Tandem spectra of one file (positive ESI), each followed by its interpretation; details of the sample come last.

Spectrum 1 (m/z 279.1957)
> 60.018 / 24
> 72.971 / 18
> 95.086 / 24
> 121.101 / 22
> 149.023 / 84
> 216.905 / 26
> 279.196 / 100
Best ion formula, uncertain: C17H27O3+. This scan alone may not settle the call. The spectrum may be mixed. Eluted at 58 s. Collision energy 30.

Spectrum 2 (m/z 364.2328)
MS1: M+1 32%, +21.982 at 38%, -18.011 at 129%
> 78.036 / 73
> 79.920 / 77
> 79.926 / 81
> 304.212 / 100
Best ion formula, uncertain: C17H34NO7+. This scan alone may not settle the call. Some main peaks are unassigned, so the spectrum may be mixed. Eluted at 60 s. Collision energy 30.

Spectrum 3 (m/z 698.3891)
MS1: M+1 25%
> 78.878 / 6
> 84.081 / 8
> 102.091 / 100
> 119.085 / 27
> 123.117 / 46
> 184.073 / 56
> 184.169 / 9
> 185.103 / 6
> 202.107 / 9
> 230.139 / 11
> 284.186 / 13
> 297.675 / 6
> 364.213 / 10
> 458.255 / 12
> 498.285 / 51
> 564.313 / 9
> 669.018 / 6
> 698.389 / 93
By mass alone: 123.117 C9H15+, 119.085 C9H11+, 102.091 C5H12NO+, 84.081 C5H10N+. Eluted at 59 s. Collision energy 30.

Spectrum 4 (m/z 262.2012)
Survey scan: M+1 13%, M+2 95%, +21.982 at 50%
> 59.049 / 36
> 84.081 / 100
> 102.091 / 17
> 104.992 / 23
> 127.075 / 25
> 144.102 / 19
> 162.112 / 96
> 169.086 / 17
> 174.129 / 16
Best ion formula, uncertain: C13H28NO4+. Eluted at 60 s. Collision energy 30.
Annotated peaks: 59.049 = C3H7O+; 84.081 = C5H10N+; 102.091 = C5H12NO+; 127.075 = C7H11O2+; 144.102 = C7H14NO2+; 162.112 = C7H16NO3+

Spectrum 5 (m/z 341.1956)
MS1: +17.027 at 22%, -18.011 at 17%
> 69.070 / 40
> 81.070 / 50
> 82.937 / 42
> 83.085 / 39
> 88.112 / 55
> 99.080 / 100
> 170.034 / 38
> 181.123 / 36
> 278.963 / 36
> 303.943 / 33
Best ion formula, uncertain: C18H29O6+. This scan alone may not settle the call. Eluted at 59 s. Collision energy 30.

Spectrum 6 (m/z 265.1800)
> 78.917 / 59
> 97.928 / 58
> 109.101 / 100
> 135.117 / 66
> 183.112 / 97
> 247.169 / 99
Best ion formula, uncertain: C16H25O3+. The spectrum may be mixed. Eluted at 58 s. Collision energy 30.
Annotated peaks: 109.101 = C8H13+; 135.117 = C10H15+; 247.169 = C16H23O2+
Candidates for C16H24O3 [M+H]+, with the chance of each: 3,5-dimethyl-2-(2-phenoxyethoxy)cyclohexan-1-ol, CC1CC(C)C(OCCOc2ccccc2)C(O)C1: 0.20; Chondroterpene H, C=C1C(=O)CC2(OC)CC3(O)CC(C)(C)CC3C12C: 0.06; something else: 0.74

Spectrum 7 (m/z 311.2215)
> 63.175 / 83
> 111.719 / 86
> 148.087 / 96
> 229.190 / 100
Best ion formula, uncertain: C18H31O4+. This scan alone may not settle the call. Some main peaks are unassigned, so the spectrum may be mixed. The spectrum may be mixed. Eluted at 58 s. Collision energy 30.

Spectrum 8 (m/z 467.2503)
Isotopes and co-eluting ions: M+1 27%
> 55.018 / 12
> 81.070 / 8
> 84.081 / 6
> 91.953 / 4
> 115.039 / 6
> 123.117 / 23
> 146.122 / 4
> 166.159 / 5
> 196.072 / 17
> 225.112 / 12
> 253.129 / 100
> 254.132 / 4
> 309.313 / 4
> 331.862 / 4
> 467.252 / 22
By mass alone: 166.159 C11H20N+, 123.117 C9H15+, 115.039 C5H7O3+, 84.081 C5H10N+, 55.018 C3H3O+. Formula candidates: C22H35N4O7+, score 0.22. Eluted at 58 s. Collision energy 30.

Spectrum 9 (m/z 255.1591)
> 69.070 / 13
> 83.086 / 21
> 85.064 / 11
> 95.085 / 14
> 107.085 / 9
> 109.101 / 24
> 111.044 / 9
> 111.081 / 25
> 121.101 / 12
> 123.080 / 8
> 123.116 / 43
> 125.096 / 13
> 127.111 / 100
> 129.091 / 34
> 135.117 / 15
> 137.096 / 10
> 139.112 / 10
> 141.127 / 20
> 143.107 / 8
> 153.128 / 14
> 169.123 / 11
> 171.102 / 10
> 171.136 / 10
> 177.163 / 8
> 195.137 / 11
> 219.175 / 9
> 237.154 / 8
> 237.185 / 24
Ion C14H23O4+, likely [M+H]+ of C14H22O4; structure open. The spectrum may be mixed. Eluted at 59 s. Collision energy 30.
Annotated peaks: 69.070 = C5H9+; 83.086 = C6H11+; 85.064 = C5H9O+; 95.085 = C7H11+; 107.085 = C8H11+; 109.101 = C8H13+; 111.044 = C6H7O2+; 111.081 = C7H11O+; 121.101 = C9H13+; 123.080 = C8H11O+; 123.116 = C9H15+; 125.096 = C8H13O+; 127.111 = C8H15O+; 129.091 = C7H13O2+; 135.117 = C10H15+; 137.096 = C9H13O+; 139.112 = C9H15O+; 141.127 = C9H17O+; 143.107 = C8H15O2+; 153.128 = C10H17O+; 169.123 = C10H17O2+; 171.102 = C9H15O3+; 177.163 = C13H21+; 195.137 = C12H19O2+

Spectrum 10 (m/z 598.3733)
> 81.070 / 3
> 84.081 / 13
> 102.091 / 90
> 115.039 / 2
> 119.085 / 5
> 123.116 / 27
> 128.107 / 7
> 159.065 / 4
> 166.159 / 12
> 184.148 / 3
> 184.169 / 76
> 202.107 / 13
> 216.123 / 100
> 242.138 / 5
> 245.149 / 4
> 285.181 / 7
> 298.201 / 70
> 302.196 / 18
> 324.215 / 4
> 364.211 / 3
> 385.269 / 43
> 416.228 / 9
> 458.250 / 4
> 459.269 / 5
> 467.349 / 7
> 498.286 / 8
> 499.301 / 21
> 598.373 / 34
By mass alone: 166.159 C11H20N+, 128.107 C7H14NO+, 123.116 C9H15+, 102.091 C5H12NO+, 84.081 C5H10N+. Eluted at 58 s. Collision energy 30.

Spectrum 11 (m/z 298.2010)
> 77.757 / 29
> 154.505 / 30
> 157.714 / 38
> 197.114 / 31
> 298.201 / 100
Best ion formula, uncertain: C16H28NO4+. This scan alone may not settle the call. Some main peaks are unassigned, so the spectrum may be mixed. The spectrum may be mixed. Eluted at 58 s. Collision energy 30.

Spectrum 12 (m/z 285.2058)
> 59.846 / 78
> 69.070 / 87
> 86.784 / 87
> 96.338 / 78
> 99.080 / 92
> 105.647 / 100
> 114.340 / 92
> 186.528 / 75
Best ion formula, uncertain: C16H29O4+. This scan alone may not settle the call. Some main peaks are unassigned, so the spectrum may be mixed. The spectrum may be mixed. Eluted at 58 s. Collision energy 30.

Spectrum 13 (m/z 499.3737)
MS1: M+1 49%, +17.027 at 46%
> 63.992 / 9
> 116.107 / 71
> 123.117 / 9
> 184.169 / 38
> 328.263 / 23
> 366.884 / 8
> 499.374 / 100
Ion C27H51N2O6+, likely [M+H]+ of C27H50N2O6; structure open. Eluted at 58 s. Collision energy 30.
Annotated peaks: 116.107 = C6H14NO+; 123.117 = C9H15+; 184.169 = C11H22NO+; 499.374 = precursor

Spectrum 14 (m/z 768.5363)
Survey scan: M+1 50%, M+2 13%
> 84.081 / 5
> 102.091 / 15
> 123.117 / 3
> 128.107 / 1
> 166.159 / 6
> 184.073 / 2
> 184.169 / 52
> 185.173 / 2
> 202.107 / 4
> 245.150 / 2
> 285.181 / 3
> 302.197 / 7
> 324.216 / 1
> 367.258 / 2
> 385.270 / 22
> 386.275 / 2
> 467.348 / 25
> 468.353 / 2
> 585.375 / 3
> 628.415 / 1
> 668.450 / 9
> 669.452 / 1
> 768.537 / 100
Best ion formula, uncertain: C42H70N7O6+. This ion alone may not settle the call. Eluted at 59 s. Collision energy 30.
Annotated peaks: 84.081 = C5H10N+; 102.091 = C5H12NO+; 123.117 = C9H15+; 166.159 = C11H20N+; 184.169 = C11H22NO+; 202.107 = C9H16NO4+; 585.375 = C31H49N6O5+; 668.450 = C41H58N5O3+; 768.537 = precursor

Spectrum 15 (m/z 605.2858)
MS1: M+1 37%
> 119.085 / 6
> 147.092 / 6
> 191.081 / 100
By mass alone: 147.092 C9H11N2+, 119.085 C9H11+. Formula candidates: C34H41N2O8+, score 0.44. Eluted at 59 s. Collision energy 30.

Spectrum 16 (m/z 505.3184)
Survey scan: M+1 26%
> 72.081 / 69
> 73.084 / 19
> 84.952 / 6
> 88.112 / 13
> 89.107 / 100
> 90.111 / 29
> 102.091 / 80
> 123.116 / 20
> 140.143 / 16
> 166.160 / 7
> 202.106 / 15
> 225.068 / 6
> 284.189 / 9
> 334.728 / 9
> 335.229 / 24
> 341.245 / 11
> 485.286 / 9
By mass alone: 140.143 C9H18N+, 123.116 C9H15+, 102.091 C5H12NO+, 89.107 C4H13N2+, 88.112 C5H14N+, 72.081 C4H10N+. Eluted at 58 s. Collision energy 30.

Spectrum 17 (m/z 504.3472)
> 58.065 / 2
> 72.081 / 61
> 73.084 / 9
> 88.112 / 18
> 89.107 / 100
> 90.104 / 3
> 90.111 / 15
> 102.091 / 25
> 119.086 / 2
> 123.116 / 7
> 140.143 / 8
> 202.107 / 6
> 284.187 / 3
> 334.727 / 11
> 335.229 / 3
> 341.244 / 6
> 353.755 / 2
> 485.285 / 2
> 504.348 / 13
By mass alone: 140.143 C9H18N+, 123.116 C9H15+, 102.091 C5H12NO+, 89.107 C4H13N2+, 88.112 C5H14N+, 72.081 C4H10N+. The spectrum may be mixed. Eluted at 60 s. Collision energy 30.

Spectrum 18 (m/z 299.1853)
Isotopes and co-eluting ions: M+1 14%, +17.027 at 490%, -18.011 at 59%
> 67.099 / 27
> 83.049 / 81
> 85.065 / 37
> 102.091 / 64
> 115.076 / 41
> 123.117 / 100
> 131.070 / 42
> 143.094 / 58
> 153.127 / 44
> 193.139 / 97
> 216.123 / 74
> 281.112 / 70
Best ion formula, uncertain: C16H27O5+. This ion alone may not settle the call. Some main peaks are unassigned, so the spectrum may be mixed. Eluted at 58 s. Collision energy 30.

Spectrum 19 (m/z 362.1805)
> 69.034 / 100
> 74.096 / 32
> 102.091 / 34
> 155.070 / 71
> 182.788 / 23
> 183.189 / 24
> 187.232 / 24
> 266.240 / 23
Composition C16H28NO8+; not identified further. This scan alone may not settle the call. The spectrum may be mixed. Eluted at 58 s. Collision energy 30.
Annotated peaks: 69.034 = C4H5O+; 155.070 = C8H11O3+

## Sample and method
Source: Caenorhabditis elegans
Mass spectrometer: Thermo Orbitrap ID-X Tribrid
Run details: method: positive mode lipidomics, C18; time: day 1 adult; genotype: wild type; medium: NGM plates with OP50, 51 mM NaCl; material: whole worms (day 1 adults); chromatography: Reversed phase; Thermo Accucore Vanquish C18+ UHPLC (100 x 2.1mm, 1.5um)
Study: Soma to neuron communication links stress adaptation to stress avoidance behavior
